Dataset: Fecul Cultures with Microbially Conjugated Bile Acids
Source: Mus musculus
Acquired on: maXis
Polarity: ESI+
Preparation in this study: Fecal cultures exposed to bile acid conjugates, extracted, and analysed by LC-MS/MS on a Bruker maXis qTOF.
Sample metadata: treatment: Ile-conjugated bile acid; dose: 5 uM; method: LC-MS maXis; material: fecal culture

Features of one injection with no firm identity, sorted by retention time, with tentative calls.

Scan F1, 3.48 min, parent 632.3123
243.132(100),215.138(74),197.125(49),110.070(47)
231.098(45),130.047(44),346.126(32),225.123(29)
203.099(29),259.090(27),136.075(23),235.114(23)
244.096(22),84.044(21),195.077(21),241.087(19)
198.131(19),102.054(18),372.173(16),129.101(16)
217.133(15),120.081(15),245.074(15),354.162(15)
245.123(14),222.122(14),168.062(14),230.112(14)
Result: Ion C27H46N5O12+, likely [M+H]+ of C27H45N5O12; structure open. This scan alone may not settle the call. Confidence 0.90.
Assigned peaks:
259.090: C10H15N2O6+
245.123: C9H17N4O4+
245.074: C9H13N2O6+
244.096: C14H14NO3+
243.132: C11H19N2O4+
231.098: C14H15O3+
230.112: C9H16N3O4+
222.122: C11H16N3O2+
217.133: C13H17N2O+
215.138: C10H19N2O3+
136.075: C8H10NO+
129.101: C6H13N2O+
120.081: C8H10N+
110.070: C5H8N3+
102.054: C4H8NO2+
84.044: C4H6NO+

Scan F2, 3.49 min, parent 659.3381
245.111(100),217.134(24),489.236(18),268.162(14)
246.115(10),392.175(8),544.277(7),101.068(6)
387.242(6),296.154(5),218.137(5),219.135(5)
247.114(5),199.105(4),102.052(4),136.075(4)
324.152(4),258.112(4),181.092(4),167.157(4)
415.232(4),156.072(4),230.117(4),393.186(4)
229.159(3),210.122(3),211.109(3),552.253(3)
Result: Likely CC(NC(=O)C(N)C(C)C)C(=O)N1CCCC1C(=O)NC(Cc1ccccc1)C(=O)N1CCCC1C(=O)NC(CCC(=O)O)C(=O)O or a close isomer (C32H46N6O9, [M+H]+). Class: Carboxylic acids and derivatives. Confidence 0.74.
Structure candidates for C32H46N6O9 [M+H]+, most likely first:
CC(NC(=O)C(N)C(C)C)C(=O)N1CCCC1C(=O)NC(Cc1ccccc1)C(=O)N1CCCC1C(=O)NC(CCC(=O)O)C(=O)O 74%
other 26%
Assigned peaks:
489.236: C29H33N2O5+ (C3H14N4O4 lost)
324.152: C15H22N3O5+
296.154: C9H22N5O6+
268.162: C13H22N3O3+
258.112: C15H16NO3+
199.105: C9H15N2O3+
181.092: C4H13N4O4+
136.075: C8H10NO+

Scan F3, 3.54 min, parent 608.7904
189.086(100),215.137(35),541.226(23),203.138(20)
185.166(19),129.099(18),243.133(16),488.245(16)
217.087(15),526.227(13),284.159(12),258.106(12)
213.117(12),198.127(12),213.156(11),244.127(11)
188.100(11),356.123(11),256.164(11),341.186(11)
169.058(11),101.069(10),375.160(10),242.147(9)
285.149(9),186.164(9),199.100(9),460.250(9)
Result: Low-mass fragments fit 101.069 C4H9N2O+. No formula scored well. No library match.

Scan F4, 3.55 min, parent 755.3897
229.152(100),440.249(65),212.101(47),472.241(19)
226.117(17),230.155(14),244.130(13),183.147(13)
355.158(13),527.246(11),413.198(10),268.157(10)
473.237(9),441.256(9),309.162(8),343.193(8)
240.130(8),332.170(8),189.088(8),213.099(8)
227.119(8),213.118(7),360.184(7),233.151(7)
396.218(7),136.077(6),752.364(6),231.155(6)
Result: Ion C33H55N8O12+, likely [M+H]+ of C33H54N8O12; structure open. This scan alone may not settle the call. Confidence 0.82.
Assigned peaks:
226.117: C10H16N3O3+
213.099: C13H13N2O+
212.101: C9H14N3O3+
183.147: C10H19N2O+

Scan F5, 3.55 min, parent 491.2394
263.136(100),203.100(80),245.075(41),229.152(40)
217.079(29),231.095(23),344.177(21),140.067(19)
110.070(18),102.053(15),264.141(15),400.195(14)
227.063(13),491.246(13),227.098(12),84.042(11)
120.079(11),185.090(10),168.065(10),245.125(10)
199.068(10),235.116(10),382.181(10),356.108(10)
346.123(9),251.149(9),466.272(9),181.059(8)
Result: Low-mass fragments fit 102.053 C4H8NO2+. No formula scored well. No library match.

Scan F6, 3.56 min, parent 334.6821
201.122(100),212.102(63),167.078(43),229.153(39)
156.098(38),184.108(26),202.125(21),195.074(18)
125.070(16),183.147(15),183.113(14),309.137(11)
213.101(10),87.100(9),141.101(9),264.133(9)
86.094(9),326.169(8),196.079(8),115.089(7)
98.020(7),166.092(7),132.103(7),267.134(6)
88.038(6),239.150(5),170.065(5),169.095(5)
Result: Low-mass fragments fit 88.038 C3H6NO2+, 86.094 C5H12N+. No formula scored well. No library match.

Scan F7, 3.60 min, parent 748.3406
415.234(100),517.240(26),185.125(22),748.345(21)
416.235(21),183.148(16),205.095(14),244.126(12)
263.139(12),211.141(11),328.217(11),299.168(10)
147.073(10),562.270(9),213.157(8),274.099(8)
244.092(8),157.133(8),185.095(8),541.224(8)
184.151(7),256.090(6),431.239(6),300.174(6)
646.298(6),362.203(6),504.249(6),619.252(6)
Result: Low-mass fragments fit 157.133 C8H17N2O+. No formula scored well. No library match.

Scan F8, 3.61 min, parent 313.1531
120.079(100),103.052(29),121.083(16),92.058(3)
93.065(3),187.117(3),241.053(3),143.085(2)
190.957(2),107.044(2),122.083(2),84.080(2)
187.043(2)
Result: Likely Phe-Phe, NC(Cc1ccccc1)C(=O)NC(Cc1ccccc1)C(=O)O or a close isomer (C18H20N2O3, [M+H]+). Confidence 0.88.
Structure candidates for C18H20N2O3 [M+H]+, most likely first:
Phe-Phe, NC(Cc1ccccc1)C(=O)NC(Cc1ccccc1)C(=O)O 88%
other 12%
Assigned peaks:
120.079: C8H10N+ (C10H11NO3 lost)
103.052: C8H7+

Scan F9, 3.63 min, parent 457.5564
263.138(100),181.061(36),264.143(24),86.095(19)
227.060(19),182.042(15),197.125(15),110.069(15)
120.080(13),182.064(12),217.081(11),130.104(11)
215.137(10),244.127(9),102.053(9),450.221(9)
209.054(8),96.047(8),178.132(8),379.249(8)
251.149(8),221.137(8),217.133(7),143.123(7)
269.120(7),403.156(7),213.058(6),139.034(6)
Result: Low-mass fragments fit 120.080 C8H10N+, 102.053 C4H8NO2+, 86.095 C5H12N+. Possible markers: 86.095 (leucine or isoleucine immonium). No formula scored well. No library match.

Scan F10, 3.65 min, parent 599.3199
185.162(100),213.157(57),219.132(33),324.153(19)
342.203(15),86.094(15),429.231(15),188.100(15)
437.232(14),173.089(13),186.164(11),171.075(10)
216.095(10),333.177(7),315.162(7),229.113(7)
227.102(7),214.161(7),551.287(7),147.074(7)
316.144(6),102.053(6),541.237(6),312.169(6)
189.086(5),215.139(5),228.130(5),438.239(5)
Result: Low-mass fragments fit 147.074 C5H11N2O3+, 102.053 C4H8NO2+, 86.094 C5H12N+. Possible markers: 86.094 (leucine or isoleucine immonium). No formula scored well. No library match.

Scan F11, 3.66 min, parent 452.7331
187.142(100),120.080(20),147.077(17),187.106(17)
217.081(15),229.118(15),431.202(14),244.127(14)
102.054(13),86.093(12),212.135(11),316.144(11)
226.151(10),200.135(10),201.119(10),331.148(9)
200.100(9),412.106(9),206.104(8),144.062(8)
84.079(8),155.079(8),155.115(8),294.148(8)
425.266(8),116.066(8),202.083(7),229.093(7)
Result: Low-mass fragments fit 120.080 C8H10N+, 102.054 C4H8NO2+, 84.079 C5H10N+. Possible markers: 120.080 (phenylalanine immonium). No formula scored well. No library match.

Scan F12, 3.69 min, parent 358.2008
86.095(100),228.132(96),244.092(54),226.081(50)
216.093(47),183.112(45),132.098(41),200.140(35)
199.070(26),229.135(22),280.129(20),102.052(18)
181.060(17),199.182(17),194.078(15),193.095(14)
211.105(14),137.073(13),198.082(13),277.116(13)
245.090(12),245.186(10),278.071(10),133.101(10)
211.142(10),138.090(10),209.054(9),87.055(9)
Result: Low-mass fragments fit 87.055 C3H7N2O+, 86.095 C5H12N+. Possible markers: 86.095 (leucine or isoleucine immonium). No formula scored well. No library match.

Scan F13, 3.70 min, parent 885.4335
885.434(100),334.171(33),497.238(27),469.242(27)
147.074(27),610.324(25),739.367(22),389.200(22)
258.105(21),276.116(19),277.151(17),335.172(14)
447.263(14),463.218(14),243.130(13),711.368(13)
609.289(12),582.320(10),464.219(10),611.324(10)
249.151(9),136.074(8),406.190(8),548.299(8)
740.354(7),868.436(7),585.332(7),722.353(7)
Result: Tentative composition C42H61N8O13+. This ion alone may not settle the call. Confidence 0.71.
Assigned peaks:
885.434: precursor
136.074: C8H10NO+

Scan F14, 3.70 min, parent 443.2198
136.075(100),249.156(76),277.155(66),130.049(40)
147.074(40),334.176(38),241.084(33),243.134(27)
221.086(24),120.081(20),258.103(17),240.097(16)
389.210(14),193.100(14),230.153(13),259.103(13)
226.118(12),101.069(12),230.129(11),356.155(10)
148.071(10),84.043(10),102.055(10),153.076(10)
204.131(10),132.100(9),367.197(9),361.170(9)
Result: Low-mass fragments fit 147.074 C5H11N2O3+, 130.049 C5H8NO3+, 102.055 C4H8NO2+, 101.069 C4H9N2O+. No formula scored well. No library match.

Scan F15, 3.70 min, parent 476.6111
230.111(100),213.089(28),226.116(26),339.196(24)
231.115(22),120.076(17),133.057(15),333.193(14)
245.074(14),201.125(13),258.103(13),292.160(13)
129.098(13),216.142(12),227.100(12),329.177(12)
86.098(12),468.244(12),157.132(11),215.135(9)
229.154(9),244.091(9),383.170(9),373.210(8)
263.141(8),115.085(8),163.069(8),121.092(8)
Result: Low-mass fragments fit 115.085 C5H11N2O+. No formula scored well. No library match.
